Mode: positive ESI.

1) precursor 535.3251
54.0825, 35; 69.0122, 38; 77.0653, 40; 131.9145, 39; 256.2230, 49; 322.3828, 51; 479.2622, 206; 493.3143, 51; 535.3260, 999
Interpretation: Tentative composition C28H48NaO8+. Confidence 0.73. RT 7.6 min.
Fragment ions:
  535.3260 = precursor
  493.3143 = C26H46NaO7+ (C2H2O lost)
  479.2622 = C24H40NaO8+ (C4H8 lost)

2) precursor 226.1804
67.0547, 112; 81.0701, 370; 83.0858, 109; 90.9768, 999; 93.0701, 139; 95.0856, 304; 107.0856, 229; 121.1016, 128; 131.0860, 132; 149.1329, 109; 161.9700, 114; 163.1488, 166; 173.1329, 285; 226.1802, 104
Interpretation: The ion is C13H24NO2+. Confidence 1.00. RT 7.4 min.
Fragment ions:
  226.1802 = precursor
  173.1329 = C13H17+ (2 H2O + NH3 lost)
  163.1488 = C12H19+ (CH5NO2 lost)
  149.1329 = C11H17+ (C2H7NO2 lost)
  131.0860 = C10H11+ (C3H13NO2 lost)
  121.1016 = C9H13+ (C4H11NO2 lost)
  107.0856 = C8H11+ (C5H13NO2 lost)
  95.0856 = C7H11+ (C6H13NO2 lost)
  93.0701 = C7H9+ (C6H15NO2 lost)
  83.0858 = C6H11+ (C7H13NO2 lost)
  81.0701 = C6H9+ (C7H15NO2 lost)
  67.0547 = C5H7+ (C8H17NO2 lost)

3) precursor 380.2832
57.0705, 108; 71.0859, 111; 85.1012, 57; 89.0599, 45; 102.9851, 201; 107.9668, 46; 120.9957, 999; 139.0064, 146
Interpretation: Ion C19H42NO4S+, likely [M+NH4]+ of C19H38O4S; structure open. Confidence 0.86. RT 7.3 min.
Fragment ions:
  139.0064 = C3H7O4S+
  120.9957 = C3H5O3S+
  102.9851 = C3H3O2S+
  85.1012 = C6H13+
  71.0859 = C5H11+
  57.0705 = C4H9+

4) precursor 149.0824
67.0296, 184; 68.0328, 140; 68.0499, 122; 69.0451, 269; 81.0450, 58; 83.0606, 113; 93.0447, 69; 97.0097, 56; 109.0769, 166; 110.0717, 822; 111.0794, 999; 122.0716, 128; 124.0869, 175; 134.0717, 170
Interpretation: Tentative composition C7H9N4+. Confidence 0.90. RT 8.6 min.
Fragment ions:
  122.0716 = C6H8N3+ (HCN lost)
  110.0717 = C5H8N3+ (C2HN lost)
  109.0769 = C6H9N2+ (CN2 lost)
  93.0447 = C5H5N2+ (C2H4N2 lost)
  83.0606 = C4H7N2+ (C3H2N2 lost)
  81.0450 = C4H5N2+ (C3H4N2 lost)
  69.0451 = C3H5N2+ (C4H4N2 lost)
  68.0499 = C4H6N+ (C3H3N3 lost)
  67.0296 = C3H3N2+ (C4H6N2 lost)

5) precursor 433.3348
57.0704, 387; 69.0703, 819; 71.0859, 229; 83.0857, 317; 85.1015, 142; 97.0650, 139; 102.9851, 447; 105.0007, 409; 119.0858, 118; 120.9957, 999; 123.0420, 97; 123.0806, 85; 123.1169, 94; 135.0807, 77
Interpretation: Tentative formulas, best first: C24H49O4S+, score 0.61. If right, neutral C24H48O4S, [M+H]+. Assuming C24H49O4S+: fragment formulas: 135.0807 C9H11O+, 123.1169 C9H15+, 123.0806 C8H11O+, 120.9957 C3H5O3S+, 119.0858 C9H11+, 105.0007 C3H5O2S+, 102.9851 C3H3O2S+, 97.0650 C6H9O+, 85.1015 C6H13+, 83.0857 C6H11+, 71.0859 C5H11+, 69.0703 C5H9+, 57.0704 C4H9+. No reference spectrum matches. RT 7.5 min.

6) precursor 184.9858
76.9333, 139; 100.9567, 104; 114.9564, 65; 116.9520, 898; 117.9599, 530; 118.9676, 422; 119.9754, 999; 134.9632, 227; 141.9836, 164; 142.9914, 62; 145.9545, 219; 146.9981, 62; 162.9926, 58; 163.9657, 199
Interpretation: Likely inorganic or metal-containing ion. Confidence 0.80. RT 8.5 min.

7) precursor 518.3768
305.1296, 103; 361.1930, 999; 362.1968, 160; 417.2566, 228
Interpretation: Tentative formulas, best first: C31H53NO3P+, score 0.15. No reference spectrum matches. RT 8.1 min.

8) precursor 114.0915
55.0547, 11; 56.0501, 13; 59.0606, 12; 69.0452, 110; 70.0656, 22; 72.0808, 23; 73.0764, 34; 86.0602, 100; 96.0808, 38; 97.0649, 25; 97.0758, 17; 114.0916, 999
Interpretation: Ion C6H12NO+, likely [M+H]+ of C6H11NO; structure open. Confidence 0.87. RT 7.6 min.
Candidates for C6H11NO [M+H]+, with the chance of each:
  4-(ethylamino)but-3-en-2-one, CCNC=CC(C)=O (0.06)
  Caprolactam, OC1=NCCCCC1 (0.05)
  not listed (0.89)
Fragment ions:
  114.0916 = precursor
  97.0649 = C6H9O+ (NH3 lost)
  96.0808 = C6H10N+ (H2O lost)
  86.0602 = C4H8NO+ (C2H4 lost)
  72.0808 = C4H10N+ (C2H2O lost)
  70.0656 = C4H8N+ (C2H4O lost)
  56.0501 = C3H6N+ (C3H6O lost)
  55.0547 = C4H7+ (C2H5NO lost)

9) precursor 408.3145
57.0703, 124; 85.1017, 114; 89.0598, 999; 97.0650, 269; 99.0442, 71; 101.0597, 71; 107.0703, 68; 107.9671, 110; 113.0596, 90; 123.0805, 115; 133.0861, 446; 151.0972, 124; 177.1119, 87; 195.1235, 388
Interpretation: Tentative composition C21H46NO4S+. A better scan would help confirm this. Confidence 0.70. RT 7.3 min.
Fragment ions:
  151.0972 = C6H15O4+
  123.0805 = C8H11O+
  113.0596 = C6H9O2+
  107.0703 = C4H11O3+
  101.0597 = C5H9O2+
  99.0442 = C5H7O2+
  97.0650 = C6H9O+
  85.1017 = C6H13+
  57.0703 = C4H9+

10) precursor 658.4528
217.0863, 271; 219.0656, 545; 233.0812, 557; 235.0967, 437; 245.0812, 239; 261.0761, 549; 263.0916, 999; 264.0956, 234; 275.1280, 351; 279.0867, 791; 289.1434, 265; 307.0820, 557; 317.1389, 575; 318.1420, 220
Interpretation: Tentative composition C35H64NO10+. Confidence 0.67. RT 8.0 min.
Fragment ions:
  317.1389 = C18H21O5+
  307.0820 = C15H15O7+
  289.1434 = C17H21O4+
  279.0867 = C14H15O6+
  275.1280 = C16H19O4+
  263.0916 = C14H15O5+
  261.0761 = C14H13O5+
  245.0812 = C14H13O4+
  235.0967 = C13H15O4+
  233.0812 = C13H13O4+
  219.0656 = C12H11O4+
  217.0863 = C13H13O3+

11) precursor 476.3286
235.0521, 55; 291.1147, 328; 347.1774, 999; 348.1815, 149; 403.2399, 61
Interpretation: [M+NH4]+ of C28H43O3P; best candidate, uncertain: bis(2,4-ditert-butylphenyl) hydrogen phosphite, CC(C)(C)c1ccc(OP(O)Oc2ccc(C(C)(C)C)cc2C(C)(C)C)c(C(C)(C)C)c1. Class: Benzene and substituted derivatives. Confidence 0.57. RT 8.1 min.
Candidates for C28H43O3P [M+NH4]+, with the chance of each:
  bis(2,4-ditert-butylphenyl) hydrogen phosphite, CC(C)(C)c1ccc(OP(O)Oc2ccc(C(C)(C)C)cc2C(C)(C)C)c(C(C)(C)C)c1 (0.57)
  not listed (0.43)
Fragment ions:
  403.2399 = C24H36O3P+ (C4H11N lost)
  347.1774 = C20H28O3P+ (C8H19N lost)
  291.1147 = C16H20O3P+ (C12H27N lost)
  235.0521 = C12H12O3P+

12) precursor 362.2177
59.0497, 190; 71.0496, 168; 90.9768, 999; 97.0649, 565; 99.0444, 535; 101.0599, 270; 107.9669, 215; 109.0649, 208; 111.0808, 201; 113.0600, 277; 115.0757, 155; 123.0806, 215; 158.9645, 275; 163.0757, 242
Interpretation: Ion C17H32NO7+, likely [M+NH4]+ of C17H28O7; structure open. Confidence 0.72. RT 7.9 min.
Fragment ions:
  163.0757 = C10H11O2+ (C7H21NO5 lost)
  123.0806 = C8H11O+
  115.0757 = C6H11O2+
  113.0600 = C6H9O2+
  111.0808 = C7H11O+
  109.0649 = C7H9O+
  101.0599 = C5H9O2+
  99.0444 = C5H7O2+
  97.0649 = C6H9O+
  71.0496 = C4H7O+
  59.0497 = C3H7O+

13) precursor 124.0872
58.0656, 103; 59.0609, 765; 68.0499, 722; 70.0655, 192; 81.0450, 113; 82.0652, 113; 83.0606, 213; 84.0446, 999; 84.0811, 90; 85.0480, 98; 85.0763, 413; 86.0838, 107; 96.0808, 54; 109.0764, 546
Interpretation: The ion is C6H10N3+. Confidence 0.94. RT 7.9 min.
Fragment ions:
  85.0763 = C4H9N2+ (C2HN lost)
  84.0811 = C5H10N+ (CN2 lost)
  83.0606 = C4H7N2+ (C2H3N lost)
  82.0652 = C5H8N+ (CH2N2 lost)
  81.0450 = C4H5N2+ (C2H5N lost)
  70.0655 = C4H8N+ (C2H2N2 lost)
  68.0499 = C4H6N+ (C2H4N2 lost)
  59.0609 = C2H7N2+ (C4H3N lost)
  58.0656 = C3H8N+ (C3H2N2 lost)

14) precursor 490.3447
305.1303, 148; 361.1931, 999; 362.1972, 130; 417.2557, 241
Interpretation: Tentative composition C29H49NO3P+. Confidence 0.52. RT 8.1 min.
Candidates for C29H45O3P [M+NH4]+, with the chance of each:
  CC(C)(C)c1ccc(OP(C)(=O)Oc2ccc(C(C)(C)C)cc2C(C)(C)C)c(C(C)(C)C)c1 (0.24)
  bis(2,4-ditert-butylphenyl) methyl phosphite, COP(Oc1ccc(C(C)(C)C)cc1C(C)(C)C)Oc1ccc(C(C)(C)C)cc1C(C)(C)C (0.07)
  not listed (0.69)
Fragment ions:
  417.2557 = C25H38O3P+ (C4H11N lost)
  361.1931 = C21H30O3P+ (C8H19N lost)
  305.1303 = C17H22O3P+ (C12H27N lost)

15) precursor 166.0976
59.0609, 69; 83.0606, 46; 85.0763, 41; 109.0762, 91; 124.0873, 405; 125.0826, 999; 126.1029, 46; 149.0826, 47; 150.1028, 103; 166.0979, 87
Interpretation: The ion is C8H12N3O+. A better scan would help confirm this. RT 8.3 min.

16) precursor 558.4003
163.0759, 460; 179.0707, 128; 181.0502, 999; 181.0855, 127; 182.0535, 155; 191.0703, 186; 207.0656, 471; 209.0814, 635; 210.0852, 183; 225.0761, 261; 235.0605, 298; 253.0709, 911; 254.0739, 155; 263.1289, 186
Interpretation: [M+NH4]+ of C30H52O8; a weak lead is tetrapentyl cyclohexane-1,2,4,5-tetracarboxylate, CCCCCOC(=O)C1CC(C(=O)OCCCCC)C(C(=O)OCCCCC)CC1C(=O)OCCCCC or something close to it. Class: Carboxylic acids and derivatives. Confidence 0.51. RT 7.6 min.
Fragment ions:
  263.1289 = C15H19O4+
  253.0709 = C12H13O6+
  235.0605 = C12H11O5+
  225.0761 = C11H13O5+
  209.0814 = C11H13O4+
  207.0656 = C11H11O4+
  191.0703 = C11H11O3+
  181.0855 = C10H13O3+
  181.0502 = C9H9O4+
  179.0707 = C10H11O3+
  163.0759 = C10H11O2+

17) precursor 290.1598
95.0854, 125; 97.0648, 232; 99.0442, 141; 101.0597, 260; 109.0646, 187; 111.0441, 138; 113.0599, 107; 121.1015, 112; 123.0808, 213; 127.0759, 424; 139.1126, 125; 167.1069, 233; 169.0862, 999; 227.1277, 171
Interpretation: Ion C13H24NO6+, likely [M+NH4]+ of C13H20O6; structure open. Confidence 0.89. RT 7.9 min.
Candidates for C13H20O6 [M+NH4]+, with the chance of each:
  6,8-dioxotridecanedioic acid, O=C(O)CCCCC(=O)CC(=O)CCCCC(=O)O (0.05)
  CCC1CC(=O)OC(C)CC(=O)OC(C)CC(=O)O1 (0.03)
  CC(C)(CC(=O)CC(=O)CC(C)(C)C(=O)O)C(=O)O (in silico) (0.03)
  not listed (0.89)
Fragment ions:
  227.1277 = C12H19O4+ (CH5NO2 lost)
  169.0862 = C9H13O3+ (C4H11NO3 lost)
  167.1069 = C10H15O2+ (C3H9NO4 lost)
  139.1126 = C9H15O+ (C4H9NO5 lost)
  127.0759 = C7H11O2+ (C6H13NO4 lost)
  123.0808 = C8H11O+ (C5H13NO5 lost)
  121.1015 = C9H13+ (C4H11NO6 lost)
  113.0599 = C6H9O2+ (C7H15NO4 lost)
  111.0441 = C6H7O2+ (C7H17NO4 lost)
  109.0646 = C7H9O+ (C6H15NO5 lost)
  101.0597 = C5H9O2+ (C8H15NO4 lost)
  99.0442 = C5H7O2+ (C8H17NO4 lost)
  97.0648 = C6H9O+ (C7H15NO5 lost)
  95.0854 = C7H11+ (C6H13NO6 lost)

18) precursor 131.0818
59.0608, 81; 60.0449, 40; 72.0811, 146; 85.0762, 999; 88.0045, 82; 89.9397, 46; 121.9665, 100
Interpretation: Ion C5H11N2O2+, likely [M+H]+ of C5H10N2O2; structure open. Class: Carboxylic acids and derivatives. Confidence 0.85. RT 8.4 min.
Candidates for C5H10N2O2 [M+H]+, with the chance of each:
  O=C(O)C1CCCNN1 (0.20)
  1-amino-l-proline, NN1CCCC1C(=O)O (0.06)
  piperazine-2-carboxylic acid, O=C(O)C1CNCCN1 (0.05)
  not listed (0.69)
Fragment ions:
  85.0762 = C4H9N2+ (CH2O2 lost)
  72.0811 = C4H10N+ (CHNO2 lost)
  60.0449 = C2H6NO+ (C3H5NO lost)
  59.0608 = C2H7N2+ (C3H4O2 lost)

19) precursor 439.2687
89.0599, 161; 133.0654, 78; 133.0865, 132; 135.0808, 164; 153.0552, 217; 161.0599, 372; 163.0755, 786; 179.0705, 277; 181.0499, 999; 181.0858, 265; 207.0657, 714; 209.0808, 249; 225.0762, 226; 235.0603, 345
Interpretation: Tentative composition C24H39O7+. This spectrum alone may not be enough to confirm it. Confidence 0.54. RT 7.6 min.
Fragment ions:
  235.0603 = C12H11O5+
  225.0762 = C11H13O5+
  209.0808 = C11H13O4+
  207.0657 = C11H11O4+
  181.0858 = C10H13O3+
  181.0499 = C9H9O4+
  179.0705 = C10H11O3+
  163.0755 = C10H11O2+
  161.0599 = C10H9O2+
  153.0552 = C8H9O3+
  135.0808 = C9H11O+
  133.0654 = C9H9O+

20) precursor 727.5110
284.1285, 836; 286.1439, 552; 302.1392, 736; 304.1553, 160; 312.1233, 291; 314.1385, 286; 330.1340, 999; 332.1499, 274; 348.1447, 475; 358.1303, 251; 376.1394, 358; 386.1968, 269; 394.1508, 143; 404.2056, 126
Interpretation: Tentative formulas, best first: C39H71N2O10+, score 0.33. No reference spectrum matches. RT 7.9 min.

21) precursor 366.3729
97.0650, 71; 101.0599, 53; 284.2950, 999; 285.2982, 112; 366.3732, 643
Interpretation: Likely N-cyclohexyloctadecanamide, CCCCCCCCCCCCCCCCCC(=O)NC1CCCCC1 or a close isomer (C24H47NO, [M+H]+). Confidence 0.75. RT 8.4 min.
Candidates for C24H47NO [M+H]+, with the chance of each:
  N-cyclohexyloctadecanamide, CCCCCCCCCCCCCCCCCC(=O)NC1CCCCC1 (0.75)
  not listed (0.25)
Fragment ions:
  366.3732 = precursor
  284.2950 = C18H38NO+ (C6H10 lost)
  97.0650 = C6H9O+

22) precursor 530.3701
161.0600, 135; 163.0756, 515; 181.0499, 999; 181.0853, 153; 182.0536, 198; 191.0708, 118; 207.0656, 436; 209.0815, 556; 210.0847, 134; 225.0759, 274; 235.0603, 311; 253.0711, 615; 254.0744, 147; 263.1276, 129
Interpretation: Ion C28H52NO8+, likely [M+NH4]+ of C28H48O8; structure open. A better scan would help confirm this. Confidence 0.82. RT 7.6 min.
Fragment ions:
  263.1276 = C15H19O4+
  253.0711 = C12H13O6+
  235.0603 = C12H11O5+
  225.0759 = C11H13O5+
  209.0815 = C11H13O4+
  207.0656 = C11H11O4+
  191.0708 = C11H11O3+
  181.0853 = C10H13O3+
  181.0499 = C9H9O4+
  163.0756 = C10H11O2+
  161.0600 = C10H9O2+

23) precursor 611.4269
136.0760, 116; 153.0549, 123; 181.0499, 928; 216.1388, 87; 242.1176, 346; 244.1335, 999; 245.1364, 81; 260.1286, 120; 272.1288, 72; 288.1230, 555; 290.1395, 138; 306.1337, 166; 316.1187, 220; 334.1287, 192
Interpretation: By mass alone: 153.0549 C8H9O3+, 136.0760 C8H10NO+. No confident formula. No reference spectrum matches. RT 7.6 min.

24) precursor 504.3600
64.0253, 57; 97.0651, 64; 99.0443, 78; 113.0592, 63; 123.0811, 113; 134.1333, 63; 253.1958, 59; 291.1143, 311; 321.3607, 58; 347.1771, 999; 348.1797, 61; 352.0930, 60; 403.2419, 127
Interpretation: By mass alone: 123.0811 C8H11O+, 99.0443 C5H7O2+, 97.0651 C6H9O+. Tentative formulas, best first: C30H51NO3P+, score 0.12. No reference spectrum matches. RT 8.1 min.

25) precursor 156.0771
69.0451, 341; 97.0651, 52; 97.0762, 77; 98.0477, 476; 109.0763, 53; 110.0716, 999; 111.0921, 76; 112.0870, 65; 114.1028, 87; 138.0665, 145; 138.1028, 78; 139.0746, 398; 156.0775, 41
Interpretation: Likely histidine, NC(Cc1c[nH]cn1)C(=O)O (C6H9N3O2, [M+H]+). Confidence 0.78. RT 8.6 min.
Candidates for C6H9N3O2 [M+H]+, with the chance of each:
  histidine, NC(Cc1c[nH]cn1)C(=O)O (0.78)
  not listed (0.22)
Fragment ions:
  156.0775 = precursor
  139.0746 = C6H9N3O+•
  138.0665 = C6H8N3O+ (H2O lost)
  112.0870 = C5H10N3+ (CO2 lost)
  110.0716 = C5H8N3+ histidine immonium
  97.0762 = C5H9N2+ (CHNO2 lost)
  69.0451 = C3H5N2+ (C3H5NO2 lost)

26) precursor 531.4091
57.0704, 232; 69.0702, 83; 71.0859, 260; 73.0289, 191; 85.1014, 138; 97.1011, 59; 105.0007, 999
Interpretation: Likely CCCCCCCCCCCCOC(=O)CCSCCC(=O)OCCCCCCC(O)CCCCC or a close isomer (C30H58O5S, [M+H]+). Class: Carboxylic acids and derivatives. Confidence 0.86. RT 8.7 min.
Candidates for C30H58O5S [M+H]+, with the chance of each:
  Didodecyl 3,3'-sulphinylbispropionate, CCCCCCCCCCCCOC(=O)CC[S+]([O-])CCC(=O)OCCCCCCCCCCCC (0.30)
  CCCCCCCCCCCCOC(=O)CCSCCC(=O)OCCCCCCC(O)CCCCC (0.05)
  CCCCCCCCCCCCOC(=O)CCSCC(O)C(=O)OCCCCCCCCCCCC (0.04)
  CC(C)CCCCCCCCCOC(=O)CC[S+]([O-])CCC(=O)OCCCCCCCCCC(C)C (in silico) (0.03)
  CCCCCCCCCCCCOC(=O)CCSCCC(=O)OCCCCCCCCCCCCO (in silico) (0.03)
  not listed (0.55)
Fragment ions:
  105.0007 = C3H5O2S+
  97.1011 = C7H13+
  85.1014 = C6H13+
  73.0289 = C3H5O2+
  71.0859 = C5H11+
  69.0702 = C5H9+
  57.0704 = C4H9+

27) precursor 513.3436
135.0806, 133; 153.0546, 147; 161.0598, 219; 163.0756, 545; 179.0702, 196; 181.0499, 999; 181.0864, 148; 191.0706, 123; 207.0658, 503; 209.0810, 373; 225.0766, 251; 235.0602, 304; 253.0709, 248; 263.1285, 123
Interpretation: Ion C28H49O8+, likely [M+H]+ of C28H48O8; structure open. Confidence 0.84. RT 7.6 min.
Fragment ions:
  263.1285 = C15H19O4+
  253.0709 = C12H13O6+
  235.0602 = C12H11O5+
  225.0766 = C11H13O5+
  209.0810 = C11H13O4+
  207.0658 = C11H11O4+
  191.0706 = C11H11O3+
  181.0864 = C10H13O3+
  181.0499 = C9H9O4+
  179.0702 = C10H11O3+
  163.0756 = C10H11O2+
  161.0598 = C10H9O2+
  153.0546 = C8H9O3+
  135.0806 = C9H11O+

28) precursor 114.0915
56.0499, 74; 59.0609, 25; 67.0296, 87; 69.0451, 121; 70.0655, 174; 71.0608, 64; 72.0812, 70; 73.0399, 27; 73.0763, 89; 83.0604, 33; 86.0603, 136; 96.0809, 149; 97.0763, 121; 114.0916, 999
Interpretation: Ion C6H12NO+, likely [M+H]+ of C6H11NO; structure open. Confidence 0.85. RT 8.3 min.
Candidates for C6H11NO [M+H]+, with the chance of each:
  4-(ethylamino)but-3-en-2-one, CCNC=CC(C)=O (0.06)
  Caprolactam, OC1=NCCCCC1 (0.05)
  not listed (0.89)
Fragment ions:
  114.0916 = precursor
  96.0809 = C6H10N+ (H2O lost)
  86.0603 = C4H8NO+ (C2H4 lost)
  72.0812 = C4H10N+ (C2H2O lost)
  70.0655 = C4H8N+ (C2H4O lost)
  56.0499 = C3H6N+ (C3H6O lost)

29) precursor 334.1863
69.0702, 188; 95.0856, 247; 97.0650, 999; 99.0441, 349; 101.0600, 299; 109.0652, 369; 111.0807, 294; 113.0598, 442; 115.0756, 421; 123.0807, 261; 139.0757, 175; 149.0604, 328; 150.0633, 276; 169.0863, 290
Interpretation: Ion C15H28NO7+, likely [M+NH4]+ of C15H24O7; structure open. Confidence 0.90. RT 7.4 min.
Fragment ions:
  169.0863 = C9H13O3+ (C6H15NO4 lost)
  149.0604 = C9H9O2+ (C6H19NO5 lost)
  139.0757 = C8H11O2+ (C7H17NO5 lost)
  123.0807 = C8H11O+
  115.0756 = C6H11O2+
  113.0598 = C6H9O2+
  111.0807 = C7H11O+
  109.0652 = C7H9O+
  101.0600 = C5H9O2+
  99.0441 = C5H7O2+
  97.0650 = C6H9O+
  95.0856 = C7H11+
  69.0702 = C5H9+

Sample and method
Sample origin: Homo sapiens
Instrument: Q Exactive
Method: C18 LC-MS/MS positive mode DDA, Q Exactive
Treatment: no bleaching (control)
Material: tooth crown (enamel and dentin)
Dataset: phase 3 300 human teeth samples
Tags: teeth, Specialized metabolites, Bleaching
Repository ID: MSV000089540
